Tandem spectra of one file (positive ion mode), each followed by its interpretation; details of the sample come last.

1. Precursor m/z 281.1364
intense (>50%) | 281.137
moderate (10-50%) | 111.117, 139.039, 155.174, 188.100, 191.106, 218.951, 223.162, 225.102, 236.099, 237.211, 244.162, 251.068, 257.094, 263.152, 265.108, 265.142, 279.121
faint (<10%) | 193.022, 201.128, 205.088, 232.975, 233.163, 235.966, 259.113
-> Ion formula probably C15H21O5+. A better scan would help confirm this. Retention time: 2.3 min.

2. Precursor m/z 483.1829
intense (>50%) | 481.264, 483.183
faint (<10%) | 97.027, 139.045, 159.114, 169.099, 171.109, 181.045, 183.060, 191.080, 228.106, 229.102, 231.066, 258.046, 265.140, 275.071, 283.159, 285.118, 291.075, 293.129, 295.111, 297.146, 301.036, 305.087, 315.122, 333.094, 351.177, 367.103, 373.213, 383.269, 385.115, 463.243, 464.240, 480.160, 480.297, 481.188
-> The ion is C21H32NaO11+. Another ion of the same compound would help confirm this. Retention time: 2.4 min.

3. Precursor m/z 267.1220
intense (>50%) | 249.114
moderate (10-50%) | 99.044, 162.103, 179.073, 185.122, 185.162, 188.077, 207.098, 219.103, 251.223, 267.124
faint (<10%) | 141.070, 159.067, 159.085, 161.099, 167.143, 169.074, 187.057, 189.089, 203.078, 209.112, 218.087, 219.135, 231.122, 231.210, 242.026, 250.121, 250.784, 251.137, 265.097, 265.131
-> C14H19O5+; most likely C14H18O5 as [M+H]+. No structure assigned. Retention time: 2.3 min.

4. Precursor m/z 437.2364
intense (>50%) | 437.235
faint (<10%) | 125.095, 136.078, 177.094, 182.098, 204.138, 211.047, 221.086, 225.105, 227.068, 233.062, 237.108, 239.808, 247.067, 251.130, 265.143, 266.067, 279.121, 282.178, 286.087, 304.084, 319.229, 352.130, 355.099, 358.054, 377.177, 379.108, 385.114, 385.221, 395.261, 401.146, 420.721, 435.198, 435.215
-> Ion formula probably C18H38NaO10+. Another ion of the same compound would help confirm this. Retention time: 2.4 min.

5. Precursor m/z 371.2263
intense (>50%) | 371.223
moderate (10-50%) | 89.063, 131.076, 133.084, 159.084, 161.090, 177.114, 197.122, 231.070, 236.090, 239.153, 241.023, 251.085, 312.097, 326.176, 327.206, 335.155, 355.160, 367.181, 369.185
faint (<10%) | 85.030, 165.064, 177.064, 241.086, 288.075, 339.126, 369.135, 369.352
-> Main product ions: 231.070 C6H15O9+, 133.084 C6H13O3+. Ion formula probably C16H35O9+. Some main peaks are unassigned, so the spectrum may be mixed. Retention time: 2.4 min.

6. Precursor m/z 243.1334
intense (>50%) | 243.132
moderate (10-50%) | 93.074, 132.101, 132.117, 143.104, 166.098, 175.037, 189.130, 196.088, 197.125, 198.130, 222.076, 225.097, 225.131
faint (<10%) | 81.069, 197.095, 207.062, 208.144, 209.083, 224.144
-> The ion is C11H19N2O4+. A better scan would help confirm this. Retention time: 2.4 min.

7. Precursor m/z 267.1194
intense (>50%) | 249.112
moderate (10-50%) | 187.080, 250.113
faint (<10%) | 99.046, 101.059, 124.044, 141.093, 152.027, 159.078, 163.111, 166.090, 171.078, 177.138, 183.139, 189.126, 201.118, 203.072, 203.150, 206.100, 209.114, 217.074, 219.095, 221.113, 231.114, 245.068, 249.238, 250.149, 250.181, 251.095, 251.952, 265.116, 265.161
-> Ion formula probably C12H20NaO5+. A better scan would help confirm this. Retention time: 2.4 min.

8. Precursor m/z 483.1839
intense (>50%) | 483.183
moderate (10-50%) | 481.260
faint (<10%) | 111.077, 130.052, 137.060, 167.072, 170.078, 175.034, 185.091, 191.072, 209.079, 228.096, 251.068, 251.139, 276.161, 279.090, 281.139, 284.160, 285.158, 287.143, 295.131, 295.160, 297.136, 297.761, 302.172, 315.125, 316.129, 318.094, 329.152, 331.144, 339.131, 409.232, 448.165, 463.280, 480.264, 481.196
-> Ion formula probably C21H32NaO11+. Another ion of the same compound would help confirm this. Retention time: 2.4 min.

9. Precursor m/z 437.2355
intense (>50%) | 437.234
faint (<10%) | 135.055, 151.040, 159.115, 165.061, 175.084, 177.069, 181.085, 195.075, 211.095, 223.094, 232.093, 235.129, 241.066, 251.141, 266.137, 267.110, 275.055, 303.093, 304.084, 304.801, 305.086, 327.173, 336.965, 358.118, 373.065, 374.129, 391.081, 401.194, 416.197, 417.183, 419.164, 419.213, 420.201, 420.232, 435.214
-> The ion is C18H38NaO10+. Another ion of the same compound would help confirm this. Retention time: 2.4 min.

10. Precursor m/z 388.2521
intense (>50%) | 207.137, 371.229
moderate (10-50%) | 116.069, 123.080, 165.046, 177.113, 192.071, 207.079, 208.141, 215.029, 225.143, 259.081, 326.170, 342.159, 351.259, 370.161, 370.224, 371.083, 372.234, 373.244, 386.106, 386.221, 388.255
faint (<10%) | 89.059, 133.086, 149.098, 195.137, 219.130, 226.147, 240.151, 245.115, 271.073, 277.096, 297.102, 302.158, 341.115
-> The ion is C16H38NO9+. A better scan would help confirm this. Retention time: 2.4 min.

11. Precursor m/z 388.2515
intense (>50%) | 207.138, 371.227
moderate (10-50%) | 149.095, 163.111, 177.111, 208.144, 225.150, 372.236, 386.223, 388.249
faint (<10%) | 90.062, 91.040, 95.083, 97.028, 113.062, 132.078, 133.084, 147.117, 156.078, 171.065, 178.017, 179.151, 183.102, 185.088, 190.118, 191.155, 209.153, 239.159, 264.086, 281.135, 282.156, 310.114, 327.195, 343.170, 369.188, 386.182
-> Likely Octaethylene glycol, OCCOCCOCCOCCOCCOCCOCCOCCO (C16H34O9, [M+NH4]+). Likely class: Organooxygen compounds. A better scan would help confirm this. Estimated probability 0.81. Retention time: 2.4 min.
Candidates for C16H34O9 [M+NH4]+, with the chance of each: Octaethylene glycol, OCCOCCOCCOCCOCCOCCOCCOCCO, p=0.81 | not listed, p=0.19

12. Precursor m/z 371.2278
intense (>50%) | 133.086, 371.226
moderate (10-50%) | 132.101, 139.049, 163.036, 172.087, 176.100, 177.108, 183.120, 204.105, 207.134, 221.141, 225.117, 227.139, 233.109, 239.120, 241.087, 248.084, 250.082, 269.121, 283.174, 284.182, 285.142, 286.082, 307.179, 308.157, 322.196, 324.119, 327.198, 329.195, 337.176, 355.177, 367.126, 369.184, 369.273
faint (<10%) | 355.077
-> Ion formula probably C16H35O9+. Some main peaks are unassigned, so the spectrum may be mixed. Retention time: 2.4 min.

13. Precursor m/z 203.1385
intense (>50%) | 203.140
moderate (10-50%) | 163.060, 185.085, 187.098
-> Ion formula probably C9H19N2O3+. Retention time: 2.4 min.

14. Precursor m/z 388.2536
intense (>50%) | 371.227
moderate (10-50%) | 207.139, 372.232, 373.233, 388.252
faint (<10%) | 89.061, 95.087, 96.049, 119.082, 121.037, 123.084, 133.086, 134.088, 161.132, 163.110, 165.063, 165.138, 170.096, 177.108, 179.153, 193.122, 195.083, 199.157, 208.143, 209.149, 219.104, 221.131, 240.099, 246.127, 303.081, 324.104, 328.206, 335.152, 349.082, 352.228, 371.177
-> Likely Octaethylene glycol, OCCOCCOCCOCCOCCOCCOCCOCCO (C16H34O9, [M+NH4]+). Likely class: Organooxygen compounds. A better scan would help confirm this. Estimated probability 0.85. Retention time: 2.4 min.
Candidates for C16H34O9 [M+NH4]+, with the chance of each: Octaethylene glycol, OCCOCCOCCOCCOCCOCCOCCOCCO, p=0.85 | not listed, p=0.15

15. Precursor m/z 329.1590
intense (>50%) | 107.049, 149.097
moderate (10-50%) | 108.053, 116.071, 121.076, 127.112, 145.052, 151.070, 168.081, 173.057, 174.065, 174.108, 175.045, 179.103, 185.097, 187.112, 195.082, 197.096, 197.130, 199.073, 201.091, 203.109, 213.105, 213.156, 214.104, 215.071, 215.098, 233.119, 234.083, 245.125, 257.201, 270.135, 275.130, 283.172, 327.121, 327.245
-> The ion is C16H25O7+. A better scan would help confirm this. Some main peaks are unassigned, so the spectrum may be mixed. Retention time: 2.4 min.

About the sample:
Sample origin: Homo sapiens
Instrument: maXis
Preparation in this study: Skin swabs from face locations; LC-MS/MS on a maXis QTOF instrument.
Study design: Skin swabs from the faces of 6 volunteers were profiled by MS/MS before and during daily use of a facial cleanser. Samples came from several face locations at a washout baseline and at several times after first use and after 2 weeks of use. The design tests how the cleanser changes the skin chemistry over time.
Material: facial skin swab
Treatment: Colgate facial cleanser
Time: day 1, 24 hours after first use
Title: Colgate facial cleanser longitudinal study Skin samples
